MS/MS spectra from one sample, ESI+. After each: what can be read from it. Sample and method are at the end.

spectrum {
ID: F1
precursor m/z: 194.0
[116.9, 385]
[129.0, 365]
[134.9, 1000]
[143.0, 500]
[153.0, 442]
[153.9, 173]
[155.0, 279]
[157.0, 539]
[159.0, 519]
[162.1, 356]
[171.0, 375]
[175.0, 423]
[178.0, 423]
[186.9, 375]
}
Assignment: Reads as inorganic or metal-containing ion. RT 2.4 min.

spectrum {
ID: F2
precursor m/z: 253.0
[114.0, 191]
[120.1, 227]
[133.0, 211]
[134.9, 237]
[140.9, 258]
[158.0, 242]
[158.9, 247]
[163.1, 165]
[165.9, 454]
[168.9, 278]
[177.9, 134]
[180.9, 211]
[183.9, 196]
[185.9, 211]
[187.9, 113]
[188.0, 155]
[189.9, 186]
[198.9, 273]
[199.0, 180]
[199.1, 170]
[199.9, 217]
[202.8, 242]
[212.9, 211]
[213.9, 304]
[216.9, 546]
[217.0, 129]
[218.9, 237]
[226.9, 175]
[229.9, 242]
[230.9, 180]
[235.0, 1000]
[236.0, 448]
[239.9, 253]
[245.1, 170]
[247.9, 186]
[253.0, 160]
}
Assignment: Reads as inorganic or metal-containing ion. RT 13.5 min.

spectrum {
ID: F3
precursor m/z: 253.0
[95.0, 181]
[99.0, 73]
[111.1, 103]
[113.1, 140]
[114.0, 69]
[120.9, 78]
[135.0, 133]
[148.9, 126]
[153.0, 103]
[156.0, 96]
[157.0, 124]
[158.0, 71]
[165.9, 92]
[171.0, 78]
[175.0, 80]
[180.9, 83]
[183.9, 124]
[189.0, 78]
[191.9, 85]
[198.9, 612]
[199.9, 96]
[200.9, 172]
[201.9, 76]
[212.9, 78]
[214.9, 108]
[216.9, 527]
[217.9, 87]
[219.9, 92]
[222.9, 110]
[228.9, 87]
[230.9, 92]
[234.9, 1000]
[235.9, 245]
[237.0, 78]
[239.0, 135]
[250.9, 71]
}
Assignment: Reads as inorganic or metal-containing ion. RT 2.4 min.

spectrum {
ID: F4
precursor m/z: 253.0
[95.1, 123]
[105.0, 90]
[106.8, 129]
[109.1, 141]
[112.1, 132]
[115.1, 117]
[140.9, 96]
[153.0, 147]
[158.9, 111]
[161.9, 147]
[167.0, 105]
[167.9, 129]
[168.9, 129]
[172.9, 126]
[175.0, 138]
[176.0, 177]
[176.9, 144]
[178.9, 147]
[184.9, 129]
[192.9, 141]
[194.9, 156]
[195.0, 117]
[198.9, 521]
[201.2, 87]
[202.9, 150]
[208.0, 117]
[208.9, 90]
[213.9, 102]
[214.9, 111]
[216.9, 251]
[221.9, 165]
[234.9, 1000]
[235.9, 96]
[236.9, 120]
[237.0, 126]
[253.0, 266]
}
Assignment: Reads as inorganic or metal-containing ion. RT 13.6 min.

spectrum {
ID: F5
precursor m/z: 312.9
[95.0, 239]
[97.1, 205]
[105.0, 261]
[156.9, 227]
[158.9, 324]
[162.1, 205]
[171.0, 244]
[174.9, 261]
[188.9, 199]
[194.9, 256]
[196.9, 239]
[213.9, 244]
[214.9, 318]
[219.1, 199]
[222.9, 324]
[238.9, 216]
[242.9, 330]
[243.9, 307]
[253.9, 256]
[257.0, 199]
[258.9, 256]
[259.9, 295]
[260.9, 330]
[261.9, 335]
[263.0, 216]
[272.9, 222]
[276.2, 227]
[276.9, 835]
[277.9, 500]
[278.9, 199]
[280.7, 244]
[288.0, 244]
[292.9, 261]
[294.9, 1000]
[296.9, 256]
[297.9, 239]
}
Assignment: Reads as inorganic or metal-containing ion. RT 13.6 min.

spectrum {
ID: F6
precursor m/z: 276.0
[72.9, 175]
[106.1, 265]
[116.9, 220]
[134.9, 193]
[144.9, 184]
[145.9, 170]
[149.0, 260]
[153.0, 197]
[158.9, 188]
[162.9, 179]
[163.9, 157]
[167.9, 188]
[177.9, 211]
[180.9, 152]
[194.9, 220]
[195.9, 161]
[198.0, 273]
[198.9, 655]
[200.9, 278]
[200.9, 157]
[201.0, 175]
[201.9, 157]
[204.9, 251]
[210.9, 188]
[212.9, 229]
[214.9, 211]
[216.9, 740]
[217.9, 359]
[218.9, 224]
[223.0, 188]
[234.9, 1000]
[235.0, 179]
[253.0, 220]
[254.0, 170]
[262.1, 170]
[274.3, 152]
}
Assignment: Reads as inorganic or metal-containing ion. RT 13.5 min.

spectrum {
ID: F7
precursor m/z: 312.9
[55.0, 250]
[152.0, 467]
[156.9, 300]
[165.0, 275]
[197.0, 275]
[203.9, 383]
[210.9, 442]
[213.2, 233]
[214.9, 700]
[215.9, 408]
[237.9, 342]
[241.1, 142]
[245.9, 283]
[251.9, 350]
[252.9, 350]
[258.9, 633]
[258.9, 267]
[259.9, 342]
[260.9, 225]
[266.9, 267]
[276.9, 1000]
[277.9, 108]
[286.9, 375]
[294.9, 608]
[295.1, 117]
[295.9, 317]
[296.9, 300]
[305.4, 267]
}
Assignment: Reads as inorganic or metal-containing ion. RT 13.5 min.

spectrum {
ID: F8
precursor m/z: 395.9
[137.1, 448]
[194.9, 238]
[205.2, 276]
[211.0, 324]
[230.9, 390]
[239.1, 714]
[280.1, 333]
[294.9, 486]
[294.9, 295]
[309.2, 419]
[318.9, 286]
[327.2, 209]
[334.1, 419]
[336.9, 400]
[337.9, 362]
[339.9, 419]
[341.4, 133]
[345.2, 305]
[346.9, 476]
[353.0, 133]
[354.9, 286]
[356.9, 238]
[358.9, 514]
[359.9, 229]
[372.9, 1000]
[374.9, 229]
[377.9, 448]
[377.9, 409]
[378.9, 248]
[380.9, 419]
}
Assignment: Reads as inorganic or metal-containing ion. RT 13.8 min.

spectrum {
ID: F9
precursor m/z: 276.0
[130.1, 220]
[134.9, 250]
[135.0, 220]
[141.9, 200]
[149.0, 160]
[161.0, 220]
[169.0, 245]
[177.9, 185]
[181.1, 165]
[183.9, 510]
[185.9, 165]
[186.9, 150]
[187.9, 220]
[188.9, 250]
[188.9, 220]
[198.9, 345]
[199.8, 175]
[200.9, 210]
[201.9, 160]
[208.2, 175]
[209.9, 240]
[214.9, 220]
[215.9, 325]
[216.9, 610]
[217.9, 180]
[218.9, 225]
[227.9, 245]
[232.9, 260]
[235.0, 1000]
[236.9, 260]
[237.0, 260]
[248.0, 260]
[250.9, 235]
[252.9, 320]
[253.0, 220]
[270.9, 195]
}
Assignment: Reads as inorganic or metal-containing ion. RT 13.6 min.

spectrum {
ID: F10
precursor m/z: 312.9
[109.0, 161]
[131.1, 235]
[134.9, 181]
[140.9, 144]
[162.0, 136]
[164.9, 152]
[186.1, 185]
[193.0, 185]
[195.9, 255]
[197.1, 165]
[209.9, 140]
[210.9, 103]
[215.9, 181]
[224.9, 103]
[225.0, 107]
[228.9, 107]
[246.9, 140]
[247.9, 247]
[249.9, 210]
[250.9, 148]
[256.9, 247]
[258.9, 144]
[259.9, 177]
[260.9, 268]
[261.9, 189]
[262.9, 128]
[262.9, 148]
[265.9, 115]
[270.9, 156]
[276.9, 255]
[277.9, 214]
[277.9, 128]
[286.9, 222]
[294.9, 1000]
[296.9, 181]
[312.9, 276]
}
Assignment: Reads as inorganic or metal-containing ion. RT 13.9 min.

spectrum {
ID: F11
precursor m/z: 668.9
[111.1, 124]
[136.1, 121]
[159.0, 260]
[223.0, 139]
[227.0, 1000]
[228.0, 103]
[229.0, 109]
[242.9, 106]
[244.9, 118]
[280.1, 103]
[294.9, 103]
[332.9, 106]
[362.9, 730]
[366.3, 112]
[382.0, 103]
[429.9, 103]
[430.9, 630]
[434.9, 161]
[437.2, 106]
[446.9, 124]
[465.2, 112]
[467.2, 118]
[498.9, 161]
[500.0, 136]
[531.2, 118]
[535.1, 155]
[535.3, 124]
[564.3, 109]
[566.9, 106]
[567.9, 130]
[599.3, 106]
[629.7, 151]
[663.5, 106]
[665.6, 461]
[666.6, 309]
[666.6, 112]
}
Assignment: Reads as inorganic or metal-containing ion. RT 13.1 min.

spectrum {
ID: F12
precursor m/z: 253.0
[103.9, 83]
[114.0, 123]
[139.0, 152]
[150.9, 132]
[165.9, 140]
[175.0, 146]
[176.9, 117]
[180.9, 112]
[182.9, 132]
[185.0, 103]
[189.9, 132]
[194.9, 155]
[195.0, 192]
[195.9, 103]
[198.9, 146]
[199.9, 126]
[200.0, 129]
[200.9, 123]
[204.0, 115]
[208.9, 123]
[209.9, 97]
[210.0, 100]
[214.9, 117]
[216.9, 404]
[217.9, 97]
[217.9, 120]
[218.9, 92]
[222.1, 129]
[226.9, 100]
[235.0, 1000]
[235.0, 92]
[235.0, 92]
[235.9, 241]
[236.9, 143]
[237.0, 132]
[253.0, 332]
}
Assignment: Reads as inorganic or metal-containing ion. RT 13.7 min.

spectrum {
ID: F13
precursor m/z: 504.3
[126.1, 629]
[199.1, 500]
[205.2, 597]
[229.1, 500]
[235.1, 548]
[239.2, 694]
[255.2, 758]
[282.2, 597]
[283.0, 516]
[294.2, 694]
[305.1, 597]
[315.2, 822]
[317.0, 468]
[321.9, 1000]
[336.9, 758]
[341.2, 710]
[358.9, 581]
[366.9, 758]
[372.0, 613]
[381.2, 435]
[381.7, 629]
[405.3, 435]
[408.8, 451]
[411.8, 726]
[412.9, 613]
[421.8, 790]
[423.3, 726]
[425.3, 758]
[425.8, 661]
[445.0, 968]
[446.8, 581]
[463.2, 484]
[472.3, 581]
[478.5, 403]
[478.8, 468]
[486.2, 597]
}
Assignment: Ion formula probably C26H43KNO6+. This ion alone may not settle the call. RT 4.4 min.

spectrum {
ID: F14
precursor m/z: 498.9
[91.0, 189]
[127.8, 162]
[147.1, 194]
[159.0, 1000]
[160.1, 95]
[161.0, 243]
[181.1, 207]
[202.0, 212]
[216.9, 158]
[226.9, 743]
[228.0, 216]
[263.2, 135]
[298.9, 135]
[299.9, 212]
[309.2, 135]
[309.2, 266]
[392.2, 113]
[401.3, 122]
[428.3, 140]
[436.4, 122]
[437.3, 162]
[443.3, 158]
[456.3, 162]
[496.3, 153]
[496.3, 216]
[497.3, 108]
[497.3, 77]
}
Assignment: Reads as inorganic or metal-containing ion. A better scan would help confirm this. RT 10.9 min.

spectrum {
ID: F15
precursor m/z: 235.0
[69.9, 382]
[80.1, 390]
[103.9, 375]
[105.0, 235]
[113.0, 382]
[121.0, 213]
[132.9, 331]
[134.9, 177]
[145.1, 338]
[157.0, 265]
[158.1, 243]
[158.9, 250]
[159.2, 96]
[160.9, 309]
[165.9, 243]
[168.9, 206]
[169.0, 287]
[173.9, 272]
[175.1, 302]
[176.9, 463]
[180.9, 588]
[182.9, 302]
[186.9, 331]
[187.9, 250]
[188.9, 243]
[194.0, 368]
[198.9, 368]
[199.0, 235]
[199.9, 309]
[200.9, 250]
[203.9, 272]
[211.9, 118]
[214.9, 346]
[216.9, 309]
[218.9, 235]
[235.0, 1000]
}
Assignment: Reads as inorganic or metal-containing ion. RT 13.5 min.

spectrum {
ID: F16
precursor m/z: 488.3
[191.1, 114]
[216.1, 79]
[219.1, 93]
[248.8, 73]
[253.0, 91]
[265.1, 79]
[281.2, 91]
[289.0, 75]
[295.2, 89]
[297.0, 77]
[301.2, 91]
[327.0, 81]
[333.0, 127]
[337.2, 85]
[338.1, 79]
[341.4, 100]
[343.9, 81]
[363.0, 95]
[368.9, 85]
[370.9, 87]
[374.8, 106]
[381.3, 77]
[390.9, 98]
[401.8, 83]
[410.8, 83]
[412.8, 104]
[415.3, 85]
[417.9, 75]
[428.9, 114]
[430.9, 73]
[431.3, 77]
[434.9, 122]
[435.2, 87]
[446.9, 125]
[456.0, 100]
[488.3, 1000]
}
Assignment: Ion formula probably C26H43NNaO6+. This ion alone may not settle the call. RT 4.3 min.

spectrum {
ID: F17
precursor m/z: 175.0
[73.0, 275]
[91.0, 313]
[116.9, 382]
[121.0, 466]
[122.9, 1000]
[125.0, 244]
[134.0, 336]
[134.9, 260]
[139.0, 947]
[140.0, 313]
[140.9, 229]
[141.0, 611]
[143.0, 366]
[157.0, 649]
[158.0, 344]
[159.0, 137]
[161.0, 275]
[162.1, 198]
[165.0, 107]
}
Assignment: Reads as inorganic or metal-containing ion. RT 3.1 min.

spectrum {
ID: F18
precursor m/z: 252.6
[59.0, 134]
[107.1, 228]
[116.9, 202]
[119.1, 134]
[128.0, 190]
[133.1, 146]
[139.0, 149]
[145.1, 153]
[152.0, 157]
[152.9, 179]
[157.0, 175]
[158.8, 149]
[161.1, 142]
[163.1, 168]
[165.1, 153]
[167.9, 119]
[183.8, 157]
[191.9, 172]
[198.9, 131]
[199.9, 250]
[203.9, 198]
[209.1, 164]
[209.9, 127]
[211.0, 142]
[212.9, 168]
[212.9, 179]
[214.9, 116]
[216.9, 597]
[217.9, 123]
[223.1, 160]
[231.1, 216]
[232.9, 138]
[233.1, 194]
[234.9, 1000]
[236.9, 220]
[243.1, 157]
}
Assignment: Reads as inorganic or metal-containing ion. RT 4.4 min.

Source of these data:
Study organism: Bryozoan and Tunicates
Acquired on: maXis
Study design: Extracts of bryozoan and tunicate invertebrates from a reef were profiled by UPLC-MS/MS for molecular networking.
Preparation in this study: Invertebrate extracts analysed by UPLC-MS/MS on a maXis instrument.
Material: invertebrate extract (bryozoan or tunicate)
Method: UPLC-MS/MS, maXis
Title: Moorea Reef Invertebrate Interactions UPLC MS/MS
